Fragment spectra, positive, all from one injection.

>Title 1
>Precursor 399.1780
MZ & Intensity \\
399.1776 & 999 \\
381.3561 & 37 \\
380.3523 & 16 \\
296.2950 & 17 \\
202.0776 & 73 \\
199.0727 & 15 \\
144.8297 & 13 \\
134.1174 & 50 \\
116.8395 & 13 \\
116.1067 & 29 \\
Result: Tentative composition C21H28NaO6+. This ion alone may not settle the call. It comes off at 4.7 min. Energy setting: 23.

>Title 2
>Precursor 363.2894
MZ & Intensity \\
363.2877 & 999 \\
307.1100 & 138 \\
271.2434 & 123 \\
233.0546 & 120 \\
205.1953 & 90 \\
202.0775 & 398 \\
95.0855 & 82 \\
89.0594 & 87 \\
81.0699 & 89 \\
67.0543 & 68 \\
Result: Tentative composition C23H39O3+. This scan alone may not settle the call. It comes off at 4.7 min. Energy setting: 23.

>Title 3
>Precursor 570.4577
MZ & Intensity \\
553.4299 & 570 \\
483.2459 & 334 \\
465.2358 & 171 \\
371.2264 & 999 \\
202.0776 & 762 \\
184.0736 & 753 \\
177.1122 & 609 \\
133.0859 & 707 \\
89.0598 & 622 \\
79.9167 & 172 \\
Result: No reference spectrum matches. No formula scored well. Losses from the precursor: NH3 to 553.4299. It comes off at 4.7 min. Energy setting: 23.

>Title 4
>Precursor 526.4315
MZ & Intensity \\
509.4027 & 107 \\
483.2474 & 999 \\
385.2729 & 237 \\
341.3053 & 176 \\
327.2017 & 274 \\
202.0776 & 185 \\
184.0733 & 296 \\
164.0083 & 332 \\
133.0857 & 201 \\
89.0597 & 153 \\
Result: Likely formula C27H56O8 ([M+NH4]+, ion C27H60NO8+). The spectrum may be mixed. It comes off at 4.7 min. Energy setting: 23.

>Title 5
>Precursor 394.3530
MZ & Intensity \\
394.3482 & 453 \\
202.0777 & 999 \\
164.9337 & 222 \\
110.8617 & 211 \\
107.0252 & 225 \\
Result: Ion formula C21H48NO5+; adduct and structure open. This ion alone may not settle the call. It comes off at 4.7 min. Energy setting: 23.

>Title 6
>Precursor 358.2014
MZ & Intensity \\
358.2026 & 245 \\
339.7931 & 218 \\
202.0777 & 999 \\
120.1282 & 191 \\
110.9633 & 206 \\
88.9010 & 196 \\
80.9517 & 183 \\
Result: Tentative composition C21H28NO4+. This scan alone may not settle the call. It comes off at 4.7 min. Energy setting: 23.

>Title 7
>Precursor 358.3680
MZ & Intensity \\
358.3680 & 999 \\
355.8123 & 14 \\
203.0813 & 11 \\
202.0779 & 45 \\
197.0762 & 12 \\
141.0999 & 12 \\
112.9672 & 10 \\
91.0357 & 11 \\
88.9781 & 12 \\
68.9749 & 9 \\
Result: Tentative composition C22H48NO2+. This scan alone may not settle the call. The spectrum may be mixed. It comes off at 4.7 min. Energy setting: 23.

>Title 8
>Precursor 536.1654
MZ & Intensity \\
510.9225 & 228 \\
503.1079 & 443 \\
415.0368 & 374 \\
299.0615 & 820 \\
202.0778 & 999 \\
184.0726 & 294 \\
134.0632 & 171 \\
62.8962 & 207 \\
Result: Likely siloxane background ion. This scan alone may not settle the call. (p = 0.93). It comes off at 4.8 min. Energy setting: 23.

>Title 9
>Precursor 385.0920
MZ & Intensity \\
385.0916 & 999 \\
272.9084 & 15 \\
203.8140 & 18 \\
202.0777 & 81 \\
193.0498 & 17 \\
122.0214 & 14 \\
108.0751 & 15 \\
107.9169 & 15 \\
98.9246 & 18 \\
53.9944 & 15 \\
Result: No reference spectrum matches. Ranked ion formulas (unconfirmed): C20H17O8+ (score 0.51, explains 41%). Top candidate: [M+H]+ of C20H16O8. It comes off at 4.8 min. Energy setting: 23.

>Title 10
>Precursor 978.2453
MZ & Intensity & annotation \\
962.2255 & 44 &  \\
961.2182 & 999 & C50H41O20+ loss of NH3 \\
790.4823 & 22 &  \\
686.1629 & 39 &  \\
385.0924 & 175 & C20H17O8+ \\
202.0780 & 80 &  \\
193.0496 & 74 & C10H9O4+ \\
Result: [M+NH4]+ of C50H40O20, probably O=C1OCCOC(=O)c2ccc(cc2)C(=O)OCCOC(=O)c2ccc(cc2)C(=O)OCCOC(=O)c2ccc(cc2)C(=O)OCCOC(=O)c2ccc(cc2)C(=O)OCCOC(=O)c2ccc1cc2. (p = 0.79). It comes off at 4.8 min. Energy setting: 23.
Ranked candidates for C50H40O20 [M+NH4]+: O=C1OCCOC(=O)c2ccc(cc2)C(=O)OCCOC(=O)c2ccc(cc2)C(=O)OCCOC(=O)c2ccc(cc2)C(=O)OCCOC(=O)c2ccc(cc2)C(=O)OCCOC(=O)c2ccc1cc2: 0.79; something else: 0.21

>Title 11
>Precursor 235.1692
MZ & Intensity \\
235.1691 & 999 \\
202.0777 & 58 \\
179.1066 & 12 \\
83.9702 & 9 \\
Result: Tentative composition C15H23O2+. It comes off at 4.8 min. Energy setting: 23.

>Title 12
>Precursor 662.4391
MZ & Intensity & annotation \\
662.4414 & 293 & C34H65NO9P+ precursor \\
603.6368 & 23 &  \\
223.2204 & 24 &  \\
202.0777 & 91 &  \\
184.0733 & 999 & C5H15NO4P+ \\
127.8281 & 22 &  \\
106.1205 & 22 &  \\
Result: Tentative composition C34H65NO9P+. (p = 0.74). It comes off at 4.8 min. Energy setting: 23.

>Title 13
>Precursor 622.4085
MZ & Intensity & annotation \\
622.4066 & 279 & C31H61NO9P+ precursor \\
537.3655 & 43 &  \\
443.2536 & 48 &  \\
202.0777 & 100 &  \\
184.0733 & 999 & C5H15NO4P+ \\
84.0825 & 21 &  \\
Result: Likely formula C31H60NO9P ([M+H]+, ion C31H61NO9P+). Class: Glycerophospholipids. (p = 0.79). It comes off at 4.8 min. Energy setting: 23.

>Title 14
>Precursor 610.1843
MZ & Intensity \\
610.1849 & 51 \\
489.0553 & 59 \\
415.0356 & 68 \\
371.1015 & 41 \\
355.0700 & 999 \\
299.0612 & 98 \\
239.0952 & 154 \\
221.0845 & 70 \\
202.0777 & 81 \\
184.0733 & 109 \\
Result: Likely siloxane background ion. (p = 0.95). It comes off at 4.8 min. Energy setting: 23.

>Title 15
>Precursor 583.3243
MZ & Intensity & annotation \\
471.9685 & 64 &  \\
429.3207 & 135 & C24H45O6+ loss of C3H7O5P \\
428.7767 & 58 &  \\
421.2713 & 148 & C21H42O6P+ loss of C6H10O5 \\
341.3048 & 999 & C21H41O3+ \\
317.0634 & 192 & C9H18O10P+ \\
267.2682 & 164 & C18H35O+ \\
202.0776 & 183 & C16H10+• \\
184.0739 & 98 &  \\
155.0105 & 573 & C3H8O5P+ \\
Result: Probably LPI 18:0, C27H53O12P, as [M+H-H2O]+. (p = 0.75). It comes off at 4.8 min. Energy setting: 23.

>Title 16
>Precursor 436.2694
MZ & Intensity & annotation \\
399.8464 & 351 &  \\
202.0778 & 999 & C16H10+• \\
148.0361 & 267 &  \\
108.9449 & 264 &  \\
69.9109 & 328 &  \\
Result: Tentative composition C24H38NO6+. (p = 0.60). It comes off at 4.8 min. Energy setting: 23.

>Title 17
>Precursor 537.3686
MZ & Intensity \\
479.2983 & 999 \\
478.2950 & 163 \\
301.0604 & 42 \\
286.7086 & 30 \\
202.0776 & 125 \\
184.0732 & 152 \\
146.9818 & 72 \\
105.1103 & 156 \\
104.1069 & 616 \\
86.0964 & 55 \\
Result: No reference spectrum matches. No formula scored well. Losses from the precursor: C3H9N to 478.2950. It comes off at 4.8 min. Energy setting: 23.

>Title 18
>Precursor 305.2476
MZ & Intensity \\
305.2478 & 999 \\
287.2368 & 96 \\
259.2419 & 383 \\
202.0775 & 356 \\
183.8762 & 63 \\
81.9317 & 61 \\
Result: Likely formula C20H32O2 ([M+H]+, ion C20H33O2+). It comes off at 4.8 min. Energy setting: 23.

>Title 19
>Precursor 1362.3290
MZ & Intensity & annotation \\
1346.3080 & 160 &  \\
1345.3019 & 999 & C70H57O28+ loss of NH3 \\
1053.1714 & 27 &  \\
938.6470 & 29 &  \\
770.1838 & 35 &  \\
769.1770 & 217 &  \\
577.1351 & 207 &  \\
385.0930 & 156 &  \\
202.0782 & 93 &  \\
193.0497 & 189 & C10H9O4+ \\
Result: [M+NH4]+ of C70H56O28; a weak lead is O=C1OCCOC(=O)c2ccc(cc2)C(=O)OCCOC(=O)c2ccc(cc2)C(=O)OCCOC(=O)c2ccc(cc2)C(=O)OCCOC(=O)c2ccc(cc2)C(=O)OCCOC(=O)c2ccc(cc2)C(=O)OCCOC(=O)c2ccc(cc2)C(=O)OCCOC(=O)c2ccc1cc2 or something close to it. (p = 0.51). It comes off at 4.8 min. Energy setting: 23.
Ranked candidates for C70H56O28 [M+NH4]+: O=C1OCCOC(=O)c2ccc(cc2)C(=O)OCCOC(=O)c2ccc(cc2)C(=O)OCCOC(=O)c2ccc(cc2)C(=O)OCCOC(=O)c2ccc(cc2)C(=O)OCCOC(=O)c2ccc(cc2)C(=O)OCCOC(=O)c2ccc(cc2)C(=O)OCCOC(=O)c2ccc1cc2: 0.18; something else: 0.82

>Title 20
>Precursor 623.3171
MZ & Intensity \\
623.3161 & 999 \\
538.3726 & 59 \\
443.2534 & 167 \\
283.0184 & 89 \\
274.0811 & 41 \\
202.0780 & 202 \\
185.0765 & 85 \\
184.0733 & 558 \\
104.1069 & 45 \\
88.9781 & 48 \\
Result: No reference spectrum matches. No formula scored well. Losses from the precursor: C6H12O6 to 443.2534. It comes off at 4.8 min. Energy setting: 23.

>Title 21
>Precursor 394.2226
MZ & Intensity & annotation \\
256.7319 & 277 &  \\
202.0777 & 999 & C16H10+• \\
133.9570 & 328 &  \\
Result: Tentative composition C21H32NO6+. This scan alone may not settle the call. (p = 0.82). It comes off at 4.8 min. Energy setting: 23.
Ranked candidates for C21H28O6 [M+NH4]+: Bisphenol A bis(2,3-dihydroxypropyl) ether, CC(C)(c1ccc(OCC(O)CO)cc1)c1ccc(OCC(O)CO)cc1: 0.10; something else: 0.90

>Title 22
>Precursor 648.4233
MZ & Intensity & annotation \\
648.4240 & 342 & C33H63NO9P+ precursor \\
589.3085 & 27 &  \\
512.2720 & 77 &  \\
397.1253 & 25 &  \\
271.8267 & 30 &  \\
247.2085 & 24 &  \\
202.2191 & 24 &  \\
202.0776 & 90 &  \\
191.7934 & 25 &  \\
184.0733 & 999 & C5H15NO4P+ \\
Result: Likely formula C33H64NO10P ([M+H-H2O]+, ion C33H63NO9P+). This scan alone may not settle the call. (p = 0.76). It comes off at 4.8 min. Energy setting: 23.

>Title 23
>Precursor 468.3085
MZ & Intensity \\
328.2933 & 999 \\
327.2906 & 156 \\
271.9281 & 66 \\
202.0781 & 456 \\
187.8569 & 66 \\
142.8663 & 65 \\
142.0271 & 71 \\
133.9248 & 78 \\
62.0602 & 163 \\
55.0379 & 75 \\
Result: Tentative composition C22H47NO7P+. It comes off at 4.9 min. Energy setting: 23.

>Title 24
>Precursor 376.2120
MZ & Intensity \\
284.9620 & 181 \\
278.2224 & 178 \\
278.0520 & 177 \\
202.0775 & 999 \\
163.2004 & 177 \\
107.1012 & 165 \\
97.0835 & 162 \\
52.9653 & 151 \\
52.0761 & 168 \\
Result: Tentative composition C21H30NO5+. This scan alone may not settle the call. It comes off at 4.9 min. Energy setting: 23.

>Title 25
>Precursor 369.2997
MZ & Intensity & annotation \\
369.3001 & 999 & C22H41O4+ precursor \\
327.0790 & 45 &  \\
251.8507 & 24 &  \\
202.0779 & 104 &  \\
127.1117 & 270 & C8H15O+ \\
99.0804 & 37 & C6H11O+ \\
81.0697 & 60 & C6H9+ \\
71.0855 & 23 & C5H11+ \\
57.0699 & 105 & C4H9+ \\
54.9144 & 23 &  \\
Result: Tentative composition C22H41O4+. It comes off at 4.9 min. Energy setting: 23.

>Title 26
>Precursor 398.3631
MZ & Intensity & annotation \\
398.3629 & 999 & C24H48NO3+ precursor \\
380.3524 & 735 & C24H46NO2+ loss of H2O \\
323.2946 & 92 & C21H39O2+ loss of C3H9NO \\
202.0777 & 285 &  \\
146.0451 & 69 &  \\
134.1175 & 762 & C6H16NO2+ \\
116.1070 & 470 & C6H14NO+ \\
104.0135 & 79 &  \\
Result: Tentatively the lipid FA 18:1 amide of diisopropanolamine (C24H47NO3, [M+H]+). (p = 0.61). It comes off at 4.9 min. Energy setting: 23.

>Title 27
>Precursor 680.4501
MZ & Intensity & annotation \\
680.4506 & 297 & C34H67NO10P+ precursor \\
648.7075 & 39 &  \\
648.4247 & 36 &  \\
435.1984 & 36 &  \\
267.7629 & 34 &  \\
202.0778 & 145 &  \\
199.0249 & 35 &  \\
184.0732 & 999 & C5H15NO4P+ \\
Result: Probably PS 28:0, C34H66NO10P, as [M+H]+. (p = 0.72). It comes off at 4.9 min. Energy setting: 23.

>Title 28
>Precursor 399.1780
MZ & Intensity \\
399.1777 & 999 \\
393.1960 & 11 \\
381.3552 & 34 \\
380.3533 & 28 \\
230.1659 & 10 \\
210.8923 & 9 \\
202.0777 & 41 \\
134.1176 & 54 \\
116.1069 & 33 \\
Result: Tentative composition C21H28NaO6+. This ion alone may not settle the call. It comes off at 4.9 min. Energy setting: 23.

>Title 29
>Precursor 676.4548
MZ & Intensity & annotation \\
676.4572 & 358 & C35H67NO9P+ precursor \\
617.3427 & 44 &  \\
493.3500 & 30 &  \\
202.0779 & 64 &  \\
184.0733 & 999 & C5H15NO4P+ \\
104.1069 & 31 &  \\
Result: Tentative composition C35H67NO9P+. Class: Glycerophospholipids. (p = 0.72). It comes off at 4.9 min. Energy setting: 23.

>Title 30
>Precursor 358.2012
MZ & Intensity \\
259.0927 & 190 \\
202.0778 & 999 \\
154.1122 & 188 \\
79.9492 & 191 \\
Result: Tentative composition C21H28NO4+. This scan alone may not settle the call. It comes off at 4.9 min. Energy setting: 23.

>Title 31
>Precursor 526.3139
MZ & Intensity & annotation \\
483.2480 & 316 &  \\
421.2719 & 203 & C21H42O6P+ loss of C3H7NO3 \\
341.3055 & 999 & C21H41O3+ loss of C3H8NO6P \\
327.2017 & 699 &  \\
295.8658 & 158 &  \\
202.0774 & 648 &  \\
133.0860 & 490 & C6H13O3+ \\
106.0499 & 161 & C3H8NO3+ \\
89.0597 & 220 & C4H9O2+ \\
88.0393 & 185 & C3H6NO2+ \\
Result: Probably LPS 18:0, C24H48NO9P, as [M+H]+. (p = 0.85). It comes off at 4.9 min. Energy setting: 23.

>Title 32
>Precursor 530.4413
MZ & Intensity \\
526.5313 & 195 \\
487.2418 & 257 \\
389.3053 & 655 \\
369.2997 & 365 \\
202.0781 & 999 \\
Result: Tentative composition C30H60NO6+. It comes off at 4.9 min. Energy setting: 23.

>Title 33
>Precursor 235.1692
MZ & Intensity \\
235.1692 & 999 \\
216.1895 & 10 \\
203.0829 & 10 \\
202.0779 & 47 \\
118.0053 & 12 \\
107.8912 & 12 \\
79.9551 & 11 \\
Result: Tentative composition C15H23O2+. This scan alone may not settle the call. It comes off at 5.0 min. Energy setting: 23.

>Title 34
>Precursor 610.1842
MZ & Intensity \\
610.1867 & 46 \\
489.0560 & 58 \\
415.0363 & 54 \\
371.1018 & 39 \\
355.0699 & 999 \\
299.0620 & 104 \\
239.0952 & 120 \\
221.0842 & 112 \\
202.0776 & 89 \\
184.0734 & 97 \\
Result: Likely siloxane background ion. (p = 0.95). It comes off at 5.0 min. Energy setting: 23.

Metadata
Organism or sample type: Homo sapiens
Acquired on: Thermo Orbitrap Exploris 240
Sample metadata: treatment: HCMV infection (TB40/E-GFP); strain: HFF-hTERT fibroblasts; material: cultured fibroblast cells; time: 24 hours post infection; chromatography: Reversed phase; Phenomenex Kinetex C18 (100 x 2.1mm,2.6um); sample source: Primary human fibroblast cells (HFF)
Project: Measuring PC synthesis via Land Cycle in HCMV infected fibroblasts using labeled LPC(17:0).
